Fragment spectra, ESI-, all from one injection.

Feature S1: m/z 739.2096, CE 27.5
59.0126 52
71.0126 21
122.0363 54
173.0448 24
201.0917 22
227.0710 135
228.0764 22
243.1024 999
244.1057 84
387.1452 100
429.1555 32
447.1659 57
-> Tentative formulas, best first: C34H35N4O15-, score 0.08.

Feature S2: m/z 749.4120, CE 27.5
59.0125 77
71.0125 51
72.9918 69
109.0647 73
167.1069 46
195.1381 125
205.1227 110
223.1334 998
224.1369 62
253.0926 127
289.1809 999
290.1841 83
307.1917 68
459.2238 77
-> Ion formula probably C40H61O13-.
Assigned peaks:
459.2238 C22H35O10-
307.1917 C18H27O4-
289.1809 C18H25O3-
253.0926 C9H17O8-
223.1334 C13H19O3-
205.1227 C13H17O2-
195.1381 C12H19O2-
167.1069 C10H15O2-

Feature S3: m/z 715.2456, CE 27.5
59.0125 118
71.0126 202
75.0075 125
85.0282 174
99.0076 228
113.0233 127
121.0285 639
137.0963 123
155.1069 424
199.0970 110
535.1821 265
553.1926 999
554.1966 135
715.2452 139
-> Neutral losses: C6H10O5 to 553.1926, C6H12O6 to 535.1821.

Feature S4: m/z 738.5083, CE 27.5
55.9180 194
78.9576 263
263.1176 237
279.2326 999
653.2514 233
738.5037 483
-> Likely the lipid PE 36:4 (C41H74NO8P, [M-H]-).
Assigned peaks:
738.5037 precursor
279.2326 C18H31O2-

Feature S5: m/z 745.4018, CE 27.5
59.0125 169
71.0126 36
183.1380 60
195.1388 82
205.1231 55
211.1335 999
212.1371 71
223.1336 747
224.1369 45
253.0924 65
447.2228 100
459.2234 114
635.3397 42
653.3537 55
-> Ion formula probably C37H61O15-.
Assigned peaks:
653.3537 C34H53O12-
459.2234 C22H35O10-
447.2228 C21H35O10-
253.0924 C9H17O8-
223.1336 C13H19O3-
211.1335 C12H19O3-
205.1231 C13H17O2-
195.1388 C12H19O2-
183.1380 C11H19O2-

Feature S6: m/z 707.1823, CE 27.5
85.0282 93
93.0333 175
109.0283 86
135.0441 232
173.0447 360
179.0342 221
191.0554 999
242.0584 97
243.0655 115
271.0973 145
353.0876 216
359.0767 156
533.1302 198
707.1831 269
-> Tentative formulas, best first: C33H31N4O14-, score 0.18.

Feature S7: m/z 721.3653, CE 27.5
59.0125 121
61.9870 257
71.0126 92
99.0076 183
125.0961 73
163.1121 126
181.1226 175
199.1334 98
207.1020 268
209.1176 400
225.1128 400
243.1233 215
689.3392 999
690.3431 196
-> Ion formula probably C34H57O16-.
Assigned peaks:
689.3392 C33H53O15-
243.1233 C12H19O5-
225.1128 C12H17O4-
209.1176 C12H17O3-
207.1020 C12H15O3-
199.1334 C11H19O3-
181.1226 C11H17O2-
163.1121 C11H15O-
125.0961 C8H13O-

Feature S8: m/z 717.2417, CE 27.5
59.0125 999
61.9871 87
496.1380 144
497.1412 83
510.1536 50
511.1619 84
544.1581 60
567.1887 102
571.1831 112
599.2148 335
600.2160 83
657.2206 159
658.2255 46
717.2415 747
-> Neutral losses: C2H4O2 to 657.2206, C6H10O4 to 571.1831.

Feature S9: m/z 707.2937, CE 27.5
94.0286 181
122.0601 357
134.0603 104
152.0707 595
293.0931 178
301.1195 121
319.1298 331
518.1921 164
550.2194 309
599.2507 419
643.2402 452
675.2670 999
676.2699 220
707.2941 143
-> Likely formula C36H44N4O11 ([M-H]-, ion C36H43N4O11-).
Assigned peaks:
707.2941 precursor
675.2670 C35H39N4O10-
643.2402 C34H35N4O9-
550.2194 C29H32N3O8-
518.1921 C28H28N3O7-
319.1298 C16H19N2O5-
301.1195 C16H17N2O4-
293.0931 C17H13N2O3-
152.0707 C8H10NO2-
134.0603 C8H8NO-

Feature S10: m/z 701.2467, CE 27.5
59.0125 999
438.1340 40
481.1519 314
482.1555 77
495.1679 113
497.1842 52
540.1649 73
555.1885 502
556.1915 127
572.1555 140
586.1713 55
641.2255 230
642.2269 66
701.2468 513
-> Neutral losses: C2H4O2 to 641.2255, C6H10O4 to 555.1885.

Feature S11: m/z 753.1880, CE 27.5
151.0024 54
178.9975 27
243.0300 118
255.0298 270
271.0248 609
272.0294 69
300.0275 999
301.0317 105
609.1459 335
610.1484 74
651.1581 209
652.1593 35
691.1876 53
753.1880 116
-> [M-H]- of C33H38O20; a weak lead is CC1OC(OC2C(Oc3c(-c4ccc(O)c(O)c4)oc4cc(O)cc(O)c4c3=O)OC(COC(=O)CC(C)(O)CC(=O)O)C(O)C2O)C(O)C(O)C1O or something close to it.
Assigned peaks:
753.1880 precursor
691.1876 C32H35O17-
651.1581 C29H31O17-
609.1459 C27H29O16-
300.0275 C15H8O7-•
243.0300 C13H7O5-
Possible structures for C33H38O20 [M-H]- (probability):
0.21 CC1OC(OC2C(Oc3c(-c4ccc(O)c(O)c4)oc4cc(O)cc(O)c4c3=O)OC(COC(=O)CC(C)(O)CC(=O)O)C(O)C2O)C(O)C(O)C1O
0.79 none of these

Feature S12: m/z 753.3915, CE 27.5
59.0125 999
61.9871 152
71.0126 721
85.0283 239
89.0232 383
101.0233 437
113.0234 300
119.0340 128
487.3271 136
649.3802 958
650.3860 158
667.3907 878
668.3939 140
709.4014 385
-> Neutral losses: CO2 to 709.4014, C3H2O3 to 667.3907.

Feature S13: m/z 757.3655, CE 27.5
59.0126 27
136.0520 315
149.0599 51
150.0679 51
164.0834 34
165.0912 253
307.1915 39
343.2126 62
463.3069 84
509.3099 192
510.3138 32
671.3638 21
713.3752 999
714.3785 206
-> Ion formula probably C37H57O16-.
Assigned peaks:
713.3752 C36H57O14-
509.3099 C28H45O8-
463.3069 C27H43O6-
343.2126 C18H31O6-
165.0912 C10H13O2-
149.0599 C9H9O2-
136.0520 C8H8O2-•

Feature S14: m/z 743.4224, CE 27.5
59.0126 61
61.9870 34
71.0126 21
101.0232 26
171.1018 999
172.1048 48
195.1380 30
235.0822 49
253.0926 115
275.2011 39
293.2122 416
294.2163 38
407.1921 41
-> Ion formula probably C38H63O14-.
Assigned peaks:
407.1921 C18H31O10-
293.2122 C18H29O3-
253.0926 C9H17O8-
235.0822 C9H15O7-
171.1018 C9H15O3-

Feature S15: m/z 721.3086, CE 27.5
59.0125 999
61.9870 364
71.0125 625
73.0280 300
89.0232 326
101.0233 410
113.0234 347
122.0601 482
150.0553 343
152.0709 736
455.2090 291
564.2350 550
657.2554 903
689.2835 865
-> Neutral losses: CH4O to 689.2835. Tentative formulas, best first: C38H49N4O6S2-, score 0.32.

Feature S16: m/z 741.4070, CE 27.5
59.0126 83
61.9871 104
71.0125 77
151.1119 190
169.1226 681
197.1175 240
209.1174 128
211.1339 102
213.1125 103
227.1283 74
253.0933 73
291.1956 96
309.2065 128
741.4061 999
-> Ion formula probably C38H61O14-.
Assigned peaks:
741.4061 precursor
309.2065 C18H29O4-
291.1956 C18H27O3-
253.0933 C9H17O8-
227.1283 C12H19O4-
213.1125 C11H17O4-
211.1339 C12H19O3-
209.1174 C12H17O3-
197.1175 C11H17O3-
169.1226 C10H17O2-
151.1119 C10H15O-

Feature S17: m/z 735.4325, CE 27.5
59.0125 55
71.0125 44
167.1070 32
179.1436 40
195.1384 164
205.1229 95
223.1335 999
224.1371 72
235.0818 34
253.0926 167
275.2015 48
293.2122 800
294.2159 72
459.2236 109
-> Ion formula probably C40H63O12-.
Assigned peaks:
459.2236 C22H35O10-
293.2122 C18H29O3-
275.2015 C18H27O2-
253.0926 C9H17O8-
223.1335 C13H19O3-
205.1229 C13H17O2-
195.1384 C12H19O2-
179.1436 C12H19O-

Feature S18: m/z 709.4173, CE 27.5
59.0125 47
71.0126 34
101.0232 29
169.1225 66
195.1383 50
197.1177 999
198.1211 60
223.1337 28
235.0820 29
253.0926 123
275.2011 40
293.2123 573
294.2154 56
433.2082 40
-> Ion formula probably C38H61O12-.
Assigned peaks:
433.2082 C20H33O10-
293.2123 C18H29O3-
275.2011 C18H27O2-
253.0926 C9H17O8-
197.1177 C11H17O3-
195.1383 C12H19O2-
169.1225 C10H17O2-

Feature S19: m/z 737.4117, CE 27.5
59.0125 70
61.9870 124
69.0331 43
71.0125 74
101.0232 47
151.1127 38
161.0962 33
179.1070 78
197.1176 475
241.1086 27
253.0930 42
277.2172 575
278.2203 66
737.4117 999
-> Ion formula probably C39H61O13-.
Assigned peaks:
737.4117 precursor
277.2172 C18H29O2-
253.0930 C9H17O8-
241.1086 C12H17O5-
197.1176 C11H17O3-
179.1070 C11H15O2-
161.0962 C11H13O-
151.1127 C10H15O-

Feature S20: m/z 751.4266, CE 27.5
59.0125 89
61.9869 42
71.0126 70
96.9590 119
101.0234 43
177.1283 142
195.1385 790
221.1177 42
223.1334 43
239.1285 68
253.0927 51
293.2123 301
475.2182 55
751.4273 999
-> Ion formula probably C40H63O13-.
Assigned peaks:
751.4273 precursor
475.2182 C22H35O11-
293.2123 C18H29O3-
253.0927 C9H17O8-
239.1285 C13H19O4-
223.1334 C13H19O3-
221.1177 C13H17O3-
195.1385 C12H19O2-
177.1283 C12H17O-
101.0234 C4H5O3-

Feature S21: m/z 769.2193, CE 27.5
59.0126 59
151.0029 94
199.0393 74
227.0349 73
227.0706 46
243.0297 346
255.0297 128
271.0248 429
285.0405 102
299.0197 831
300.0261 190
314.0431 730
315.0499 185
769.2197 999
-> [M-H]- of C34H42O20; a weak lead is COc1cc(-c2oc3cc(O)cc(O)c3c(=O)c2OC2OC(COC3OC(C)C(O)C(O)C3O)C(OC3OC(C)C(O)C(O)C3O)C(O)C2O)ccc1O or something close to it. Likely class: Flavonoids.
Assigned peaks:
769.2197 precursor
315.0499 C16H11O7-
314.0431 C16H10O7-•
300.0261 C15H8O7-•
285.0405 C15H9O6-
243.0297 C13H7O5-
227.0706 C14H11O3-
227.0349 C13H7O4-
199.0393 C12H7O3-
Possible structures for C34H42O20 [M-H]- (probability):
0.30 Typhaneoside, COc1cc(-c2oc3cc(O)cc(O)c3c(=O)c2OC2OC(COC3OC(C)C(O)C(O)C3O)C(O)C(O)C2OC2OC(C)C(O)C(O)C2O)ccc1O
0.08 COc1cc(-c2oc3cc(O)cc(O)c3c(=O)c2OC2OC(COC3OC(C)C(O)C(O)C3OC3OC(C)C(O)C(O)C3O)C(O)C(O)C2O)ccc1O
0.08 COc1cc(-c2c(OC3OC(COC4OC(C)C(O)C(O)C4O)C(O)C(O)C3OC3OC(C)C(O)C(O)C3O)oc3c(O)cc(O)cc3c2=O)ccc1O
0.06 COc1cc(-c2oc3cc(O)cc(O)c3c(=O)c2OC2OC(COC3OC(C)C(O)C(O)C3O)C(OC3OC(C)C(O)C(O)C3O)C(O)C2O)ccc1O
0.06 COc1cc(-c2oc3cc(O)cc(O)c3c(=O)c2OC2(C3OC(C)C(O)C(O)C3O)OC(COC3OC(C)C(O)C(O)C3O)C(O)C(O)C2O)ccc1O
0.42 none of these

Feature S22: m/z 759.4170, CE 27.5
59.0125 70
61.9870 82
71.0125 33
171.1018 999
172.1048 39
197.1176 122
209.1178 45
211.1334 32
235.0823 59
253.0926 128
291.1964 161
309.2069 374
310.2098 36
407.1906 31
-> Ion formula probably C38H63O15-.
Assigned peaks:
309.2069 C18H29O4-
291.1964 C18H27O3-
253.0926 C9H17O8-
235.0823 C9H15O7-
209.1178 C12H17O3-
197.1176 C11H17O3-
171.1018 C9H15O3-

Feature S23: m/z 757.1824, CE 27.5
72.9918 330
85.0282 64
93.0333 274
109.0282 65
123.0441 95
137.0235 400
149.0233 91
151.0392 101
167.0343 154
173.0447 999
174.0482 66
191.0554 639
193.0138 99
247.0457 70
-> Ion formula probably C32H37O21-.
Assigned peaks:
247.0457 C9H11O8-
193.0138 C9H5O5-
191.0554 C7H11O6-
173.0447 C7H9O5-
167.0343 C8H7O4-
151.0392 C8H7O3-
149.0233 C8H5O3-
137.0235 C7H5O3-
123.0441 C7H7O2-

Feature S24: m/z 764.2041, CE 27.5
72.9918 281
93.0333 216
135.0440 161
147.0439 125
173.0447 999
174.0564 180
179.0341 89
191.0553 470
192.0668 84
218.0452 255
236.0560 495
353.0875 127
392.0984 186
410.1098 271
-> Ion formula probably C34H38NO19-.
Assigned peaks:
410.1098 C18H20NO10-
392.0984 C18H18NO9-
353.0875 C16H17O9-
236.0560 C11H10NO5-
218.0452 C11H8NO4-
192.0668 C10H10NO3-
191.0553 C7H11O6-
179.0341 C9H7O4-
174.0564 C10H8NO2-
173.0447 C7H9O5-

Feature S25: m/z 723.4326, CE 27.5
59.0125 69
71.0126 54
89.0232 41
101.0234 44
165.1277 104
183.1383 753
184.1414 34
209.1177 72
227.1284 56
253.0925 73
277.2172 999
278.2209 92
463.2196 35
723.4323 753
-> Ion formula probably C39H63O12-.
Assigned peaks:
723.4323 precursor
277.2172 C18H29O2-
253.0925 C9H17O8-
227.1284 C12H19O4-
209.1177 C12H17O3-
183.1383 C11H19O2-
165.1277 C11H17O-
101.0234 C4H5O3-

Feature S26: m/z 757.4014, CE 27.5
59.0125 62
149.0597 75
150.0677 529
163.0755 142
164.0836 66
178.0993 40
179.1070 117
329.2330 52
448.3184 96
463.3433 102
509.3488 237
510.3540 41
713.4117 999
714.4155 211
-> Ion formula probably C38H61O15-.
Assigned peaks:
713.4117 C37H61O13-
509.3488 C29H49O7-
463.3433 C28H47O5-
329.2330 C18H33O5-
179.1070 C11H15O2-
163.0755 C10H11O2-
150.0677 C9H10O2-•

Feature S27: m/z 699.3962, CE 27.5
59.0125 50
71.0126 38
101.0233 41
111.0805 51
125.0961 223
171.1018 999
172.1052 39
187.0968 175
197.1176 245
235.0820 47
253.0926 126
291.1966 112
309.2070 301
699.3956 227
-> Likely formula C36H60O13 ([M-H]-, ion C36H59O13-).
Assigned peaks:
699.3956 precursor
309.2070 C18H29O4-
291.1966 C18H27O3-
253.0926 C9H17O8-
235.0820 C9H15O7-
197.1176 C11H17O3-
187.0968 C9H15O4-
171.1018 C9H15O3-
125.0961 C8H13O-
111.0805 C7H11O-

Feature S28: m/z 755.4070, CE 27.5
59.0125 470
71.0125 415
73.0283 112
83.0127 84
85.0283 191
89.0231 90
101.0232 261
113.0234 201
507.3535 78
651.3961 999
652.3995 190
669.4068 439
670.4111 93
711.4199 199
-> Neutral losses: CO2 to 711.4199, C3H2O3 to 669.4068.

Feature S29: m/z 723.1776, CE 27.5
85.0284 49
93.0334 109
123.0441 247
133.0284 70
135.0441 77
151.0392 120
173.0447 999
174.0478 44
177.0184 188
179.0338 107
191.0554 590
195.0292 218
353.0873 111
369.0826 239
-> Ion formula probably C32H35O19-.
Assigned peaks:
369.0826 C16H17O10-
353.0873 C16H17O9-
195.0292 C9H7O5-
191.0554 C7H11O6-
177.0184 C9H5O4-
173.0447 C7H9O5-
151.0392 C8H7O3-
135.0441 C8H7O2-
123.0441 C7H7O2-

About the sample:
Species named by the depositors: Dioscorea bulbifera
Instrument: Q Exactive
Data set: Reference metabolome of Dioscorea bulbifera, several tissues, redundant spectra removed
